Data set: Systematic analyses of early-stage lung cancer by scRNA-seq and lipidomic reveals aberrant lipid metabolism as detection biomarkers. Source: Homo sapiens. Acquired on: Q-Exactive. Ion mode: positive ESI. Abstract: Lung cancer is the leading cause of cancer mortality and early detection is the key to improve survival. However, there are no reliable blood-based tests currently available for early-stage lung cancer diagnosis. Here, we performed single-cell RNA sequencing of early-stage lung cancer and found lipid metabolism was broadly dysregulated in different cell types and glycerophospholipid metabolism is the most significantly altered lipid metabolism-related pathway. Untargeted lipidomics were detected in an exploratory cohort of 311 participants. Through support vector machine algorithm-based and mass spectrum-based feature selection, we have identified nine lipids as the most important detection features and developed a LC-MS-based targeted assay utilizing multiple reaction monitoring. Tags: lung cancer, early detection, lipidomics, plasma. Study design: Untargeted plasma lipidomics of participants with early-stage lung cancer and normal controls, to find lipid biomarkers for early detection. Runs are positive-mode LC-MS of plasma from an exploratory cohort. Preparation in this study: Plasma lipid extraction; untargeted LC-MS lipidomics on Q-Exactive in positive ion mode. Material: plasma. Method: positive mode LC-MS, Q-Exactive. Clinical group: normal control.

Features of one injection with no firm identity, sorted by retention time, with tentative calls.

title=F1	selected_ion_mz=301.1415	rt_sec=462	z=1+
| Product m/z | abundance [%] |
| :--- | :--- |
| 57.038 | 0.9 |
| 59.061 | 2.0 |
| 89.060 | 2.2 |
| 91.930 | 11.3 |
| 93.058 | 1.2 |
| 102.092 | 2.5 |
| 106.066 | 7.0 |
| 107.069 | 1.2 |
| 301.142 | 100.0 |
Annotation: Fragments with one fitting formula: 106.066 C7H8N+, 89.060 C4H9O2+, 59.061 C2H7N2+. Often a marker: 89.060 (polyethylene glycol unit); isomers are possible.

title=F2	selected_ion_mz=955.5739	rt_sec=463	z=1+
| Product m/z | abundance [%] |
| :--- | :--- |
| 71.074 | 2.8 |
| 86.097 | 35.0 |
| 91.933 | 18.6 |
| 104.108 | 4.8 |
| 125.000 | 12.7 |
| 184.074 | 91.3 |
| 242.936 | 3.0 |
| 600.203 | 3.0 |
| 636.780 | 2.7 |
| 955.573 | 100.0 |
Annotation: Fragments with one fitting formula: 104.108 C5H14NO+, 86.097 C5H12N+.

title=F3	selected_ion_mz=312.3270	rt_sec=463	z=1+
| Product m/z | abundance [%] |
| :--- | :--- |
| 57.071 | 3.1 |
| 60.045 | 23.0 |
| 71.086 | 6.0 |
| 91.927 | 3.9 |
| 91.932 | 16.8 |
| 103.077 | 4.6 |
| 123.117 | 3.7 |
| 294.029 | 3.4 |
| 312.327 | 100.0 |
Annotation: [M+H]+ of C20H41NO; a weak lead is N-octadecylacetamide, CCCCCCCCCCCCCCCCCCNC(C)=O or something close to it. Confidence 0.50.
Chance of each structure for C20H41NO [M+H]+: N-octadecylacetamide, CCCCCCCCCCCCCCCCCCNC(C)=O 38%; something else 62%
Annotated peaks: 57.071: C4H9+; 60.045: C2H6NO+; 71.086: C5H11+; 123.117: C9H15+ loss of C11H27NO; 312.327: C20H42NO+ (precursor)

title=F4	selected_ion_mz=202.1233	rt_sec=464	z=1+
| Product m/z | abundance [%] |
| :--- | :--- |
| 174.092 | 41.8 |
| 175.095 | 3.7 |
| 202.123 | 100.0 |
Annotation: Tentatively 6-ethoxy-2,4-dimethylquinoline, CCOc1ccc2nc(C)cc(C)c2c1 (C13H15NO, [M+H]+). Confidence 0.66.
Chance of each structure for C13H15NO [M+H]+: 6-ethoxy-2,4-dimethylquinoline, CCOc1ccc2nc(C)cc(C)c2c1 66%; something else 34%
Annotated peaks: 174.092: C11H12NO+ loss of C2H4; 202.123: C13H16NO+ (precursor)

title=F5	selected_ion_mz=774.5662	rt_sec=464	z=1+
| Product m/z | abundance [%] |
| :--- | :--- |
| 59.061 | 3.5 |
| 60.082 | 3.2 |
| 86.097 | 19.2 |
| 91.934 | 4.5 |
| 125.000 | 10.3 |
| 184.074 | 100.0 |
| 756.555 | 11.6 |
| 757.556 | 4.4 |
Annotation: C42H81NO9P+; most likely C42H80NO9P as [M+H]+. No structure assigned. Class: Glycerophospholipids. Confidence 0.85.
Annotated peaks: 86.097: C5H12N+; 125.000: C2H6O4P+; 756.555: C42H79NO8P+ loss of H2O

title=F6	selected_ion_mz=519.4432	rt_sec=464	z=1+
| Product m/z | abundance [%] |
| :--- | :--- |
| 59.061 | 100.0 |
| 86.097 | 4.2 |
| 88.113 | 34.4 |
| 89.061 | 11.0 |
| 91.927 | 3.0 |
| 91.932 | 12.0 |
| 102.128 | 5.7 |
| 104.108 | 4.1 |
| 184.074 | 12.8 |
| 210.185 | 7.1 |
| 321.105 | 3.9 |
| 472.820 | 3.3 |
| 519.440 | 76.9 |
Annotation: Best ion formula, uncertain: C31H60NaO4+. This ion alone may not settle the call. Some main peaks are unassigned, so the spectrum may be mixed.

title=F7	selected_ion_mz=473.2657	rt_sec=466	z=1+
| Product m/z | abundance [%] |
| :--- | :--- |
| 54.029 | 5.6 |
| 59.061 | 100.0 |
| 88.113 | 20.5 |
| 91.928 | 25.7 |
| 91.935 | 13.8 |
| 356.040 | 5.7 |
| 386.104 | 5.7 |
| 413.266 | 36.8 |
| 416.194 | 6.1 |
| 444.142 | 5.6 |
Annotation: Fragments with one fitting formula: 88.113 C5H14N+, 59.061 C2H7N2+.

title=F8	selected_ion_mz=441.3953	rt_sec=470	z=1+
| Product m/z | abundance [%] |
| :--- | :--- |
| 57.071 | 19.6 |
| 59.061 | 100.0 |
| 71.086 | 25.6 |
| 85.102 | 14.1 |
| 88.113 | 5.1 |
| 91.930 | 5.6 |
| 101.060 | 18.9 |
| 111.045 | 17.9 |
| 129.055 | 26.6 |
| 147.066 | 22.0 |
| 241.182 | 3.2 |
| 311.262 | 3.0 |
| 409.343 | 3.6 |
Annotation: C27H53O4+; most likely C27H52O4 as [M+H]+. No structure assigned. Class: Fatty Acyls. Confidence 0.90.
Chance of each structure for C27H52O4 [M+H]+: CCCCCCCCCCCCCOC(=O)CCCCC(=O)OCCCCCCCC (in silico) 14%; something else 86%
Annotated peaks: 57.071: C4H9+; 71.086: C5H11+; 85.102: C6H13+; 101.060: C5H9O2+; 111.045: C6H7O2+; 129.055: C6H9O3+; 147.066: C6H11O4+

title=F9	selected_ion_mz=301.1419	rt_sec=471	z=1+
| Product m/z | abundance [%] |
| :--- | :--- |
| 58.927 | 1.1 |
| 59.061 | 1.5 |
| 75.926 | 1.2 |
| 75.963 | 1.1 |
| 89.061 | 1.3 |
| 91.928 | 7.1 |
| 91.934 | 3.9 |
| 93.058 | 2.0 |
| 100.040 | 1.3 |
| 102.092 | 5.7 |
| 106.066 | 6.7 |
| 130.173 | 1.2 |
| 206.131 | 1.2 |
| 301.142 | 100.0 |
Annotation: Fragments with one fitting formula: 106.066 C7H8N+, 100.040 C4H6NO2+, 89.061 C4H9O2+, 59.061 C2H7N2+. Often a marker: 89.061 (polyethylene glycol unit); isomers are possible.

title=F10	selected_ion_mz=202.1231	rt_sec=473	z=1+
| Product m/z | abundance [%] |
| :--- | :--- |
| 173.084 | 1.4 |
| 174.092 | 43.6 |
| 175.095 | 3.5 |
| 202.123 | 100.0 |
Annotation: Tentatively 6-ethoxy-2,4-dimethylquinoline, CCOc1ccc2nc(C)cc(C)c2c1 (C13H15NO, [M+H]+). Confidence 0.66.
Chance of each structure for C13H15NO [M+H]+: 6-ethoxy-2,4-dimethylquinoline, CCOc1ccc2nc(C)cc(C)c2c1 66%; something else 34%
Annotated peaks: 174.092: C11H12NO+ loss of C2H4; 202.123: C13H16NO+ (precursor)

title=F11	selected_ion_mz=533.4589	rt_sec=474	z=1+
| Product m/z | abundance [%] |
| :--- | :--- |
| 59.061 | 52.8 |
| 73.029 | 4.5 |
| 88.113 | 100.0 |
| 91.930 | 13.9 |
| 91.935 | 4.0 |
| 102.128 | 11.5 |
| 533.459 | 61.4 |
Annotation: Best ion formula, uncertain: C32H62NaO4+. This ion alone may not settle the call. Some main peaks are unassigned, so the spectrum may be mixed.

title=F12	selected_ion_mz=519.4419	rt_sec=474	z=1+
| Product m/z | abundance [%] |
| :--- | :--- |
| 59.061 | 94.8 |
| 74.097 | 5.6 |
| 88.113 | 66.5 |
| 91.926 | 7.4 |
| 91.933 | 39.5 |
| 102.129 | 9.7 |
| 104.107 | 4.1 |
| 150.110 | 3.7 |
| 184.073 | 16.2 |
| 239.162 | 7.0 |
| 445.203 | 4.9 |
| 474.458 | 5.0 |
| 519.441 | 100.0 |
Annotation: The ion is C31H60NaO4+. This ion alone may not settle the call. Some main peaks are unassigned, so the spectrum may be mixed.

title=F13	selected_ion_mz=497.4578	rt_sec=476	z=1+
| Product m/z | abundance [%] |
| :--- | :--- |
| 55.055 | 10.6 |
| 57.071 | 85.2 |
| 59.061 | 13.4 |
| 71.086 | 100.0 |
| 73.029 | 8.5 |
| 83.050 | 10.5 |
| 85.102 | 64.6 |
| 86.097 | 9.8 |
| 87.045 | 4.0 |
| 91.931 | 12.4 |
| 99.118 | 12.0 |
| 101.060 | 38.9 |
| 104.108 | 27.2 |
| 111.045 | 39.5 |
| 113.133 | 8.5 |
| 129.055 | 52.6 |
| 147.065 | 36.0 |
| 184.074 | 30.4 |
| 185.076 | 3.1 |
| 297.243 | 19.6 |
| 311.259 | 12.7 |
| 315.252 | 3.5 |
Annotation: Fragments with one fitting formula: 113.133 C8H17+, 104.108 C5H14NO+, 99.118 C7H15+, 86.097 C5H12N+, 85.102 C6H13+, 73.029 C3H5O2+, 71.086 C5H11+, 59.061 C2H7N2+, 57.071 C4H9+, 55.055 C4H7+. Often a marker: 104.108 (choline); isomers are possible.

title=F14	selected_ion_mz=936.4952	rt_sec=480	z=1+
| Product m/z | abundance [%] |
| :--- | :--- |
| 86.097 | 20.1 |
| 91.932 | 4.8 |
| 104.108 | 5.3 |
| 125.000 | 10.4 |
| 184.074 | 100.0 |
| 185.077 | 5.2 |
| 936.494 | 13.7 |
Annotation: Fragments with one fitting formula: 104.108 C5H14NO+, 86.097 C5H12N+.

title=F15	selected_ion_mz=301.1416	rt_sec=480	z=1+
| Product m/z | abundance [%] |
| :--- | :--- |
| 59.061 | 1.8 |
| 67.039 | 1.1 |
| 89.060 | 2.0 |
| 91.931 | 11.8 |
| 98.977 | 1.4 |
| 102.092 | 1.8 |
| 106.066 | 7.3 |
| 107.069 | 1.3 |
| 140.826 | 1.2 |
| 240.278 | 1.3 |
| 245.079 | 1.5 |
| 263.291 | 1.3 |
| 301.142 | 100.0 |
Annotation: Fragments with one fitting formula: 106.066 C7H8N+, 89.060 C4H9O2+, 59.061 C2H7N2+. Often a marker: 89.060 (polyethylene glycol unit); isomers are possible.

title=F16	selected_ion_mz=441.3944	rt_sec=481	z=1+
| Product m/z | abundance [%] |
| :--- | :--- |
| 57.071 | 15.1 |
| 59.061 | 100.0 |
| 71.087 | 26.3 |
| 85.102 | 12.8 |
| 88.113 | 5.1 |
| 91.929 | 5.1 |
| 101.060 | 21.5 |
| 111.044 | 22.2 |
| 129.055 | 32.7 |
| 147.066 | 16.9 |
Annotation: C27H53O4+; most likely C27H52O4 as [M+H]+. No structure assigned. Confidence 0.90.
Chance of each structure for C27H52O4 [M+H]+: CCCCCCCCCCCCCOC(=O)CCCCC(=O)OCCCCCCCC (in silico) 14%; something else 86%
Annotated peaks: 57.071: C4H9+; 71.087: C5H11+; 85.102: C6H13+; 101.060: C5H9O2+; 111.044: C6H7O2+; 129.055: C6H9O3+; 147.066: C6H11O4+

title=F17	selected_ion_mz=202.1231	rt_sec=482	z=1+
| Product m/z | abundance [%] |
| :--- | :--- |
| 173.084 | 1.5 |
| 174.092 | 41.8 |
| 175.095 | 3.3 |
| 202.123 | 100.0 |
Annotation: Tentatively 6-ethoxy-2,4-dimethylquinoline, CCOc1ccc2nc(C)cc(C)c2c1 (C13H15NO, [M+H]+). Confidence 0.66.
Chance of each structure for C13H15NO [M+H]+: 6-ethoxy-2,4-dimethylquinoline, CCOc1ccc2nc(C)cc(C)c2c1 66%; something else 34%
Annotated peaks: 174.092: C11H12NO+ loss of C2H4; 202.123: C13H16NO+ (precursor)

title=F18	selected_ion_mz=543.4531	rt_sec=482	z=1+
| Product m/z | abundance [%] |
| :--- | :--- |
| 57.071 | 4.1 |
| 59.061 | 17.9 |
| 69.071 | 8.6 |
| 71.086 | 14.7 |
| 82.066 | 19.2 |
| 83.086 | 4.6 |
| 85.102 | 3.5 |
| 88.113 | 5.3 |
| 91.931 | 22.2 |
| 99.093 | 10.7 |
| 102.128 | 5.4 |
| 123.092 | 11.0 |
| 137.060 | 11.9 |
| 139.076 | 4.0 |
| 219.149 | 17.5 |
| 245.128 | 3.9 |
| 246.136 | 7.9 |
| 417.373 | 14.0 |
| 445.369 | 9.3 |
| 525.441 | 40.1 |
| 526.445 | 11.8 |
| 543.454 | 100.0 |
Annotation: Fragments with one fitting formula: 123.092 C7H11N2+, 102.128 C6H16N+, 99.093 C5H11N2+, 88.113 C5H14N+, 85.102 C6H13+, 83.086 C6H11+, 82.066 C5H8N+, 71.086 C5H11+, 69.071 C5H9+, 59.061 C2H7N2+, 57.071 C4H9+.

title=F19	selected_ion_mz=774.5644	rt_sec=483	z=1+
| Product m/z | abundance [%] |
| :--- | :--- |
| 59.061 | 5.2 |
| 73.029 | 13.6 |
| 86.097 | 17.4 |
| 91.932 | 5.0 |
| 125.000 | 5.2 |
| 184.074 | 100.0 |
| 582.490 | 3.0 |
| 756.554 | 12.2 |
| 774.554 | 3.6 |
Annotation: Likely the lipid PC 34:2;O (C42H80NO9P, [M+H]+). Confidence 0.87.
Annotated peaks: 73.029: C3H5O2+; 86.097: C5H12N+; 125.000: C2H6O4P+; 756.554: C42H79NO8P+ loss of H2O

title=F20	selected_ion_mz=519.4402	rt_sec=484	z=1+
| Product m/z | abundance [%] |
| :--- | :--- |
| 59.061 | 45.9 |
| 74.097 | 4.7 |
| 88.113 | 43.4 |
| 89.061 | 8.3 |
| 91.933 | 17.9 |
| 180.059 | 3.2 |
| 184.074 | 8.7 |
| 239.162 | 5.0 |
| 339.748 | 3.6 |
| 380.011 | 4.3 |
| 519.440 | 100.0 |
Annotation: The ion is C31H60NaO4+. This ion alone may not settle the call. Some main peaks are unassigned, so the spectrum may be mixed.

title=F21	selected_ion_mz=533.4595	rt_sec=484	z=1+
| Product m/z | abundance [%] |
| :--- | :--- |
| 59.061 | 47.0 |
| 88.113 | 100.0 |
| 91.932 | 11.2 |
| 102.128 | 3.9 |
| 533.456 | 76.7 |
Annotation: Fragments with one fitting formula: 88.113 C5H14N+, 59.061 C2H7N2+.

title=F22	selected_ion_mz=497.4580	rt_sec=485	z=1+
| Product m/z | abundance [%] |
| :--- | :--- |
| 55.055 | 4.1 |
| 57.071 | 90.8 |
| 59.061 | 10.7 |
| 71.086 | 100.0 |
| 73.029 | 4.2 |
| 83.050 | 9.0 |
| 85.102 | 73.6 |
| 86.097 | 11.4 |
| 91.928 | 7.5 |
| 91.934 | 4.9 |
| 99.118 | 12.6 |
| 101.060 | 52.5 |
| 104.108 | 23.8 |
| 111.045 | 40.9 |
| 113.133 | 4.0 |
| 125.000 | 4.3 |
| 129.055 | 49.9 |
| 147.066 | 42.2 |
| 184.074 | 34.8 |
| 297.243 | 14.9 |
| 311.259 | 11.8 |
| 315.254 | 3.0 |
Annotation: Fragments with one fitting formula: 104.108 C5H14NO+, 99.118 C7H15+, 86.097 C5H12N+, 85.102 C6H13+, 71.086 C5H11+, 59.061 C2H7N2+, 57.071 C4H9+. Often a marker: 104.108 (choline); isomers are possible.
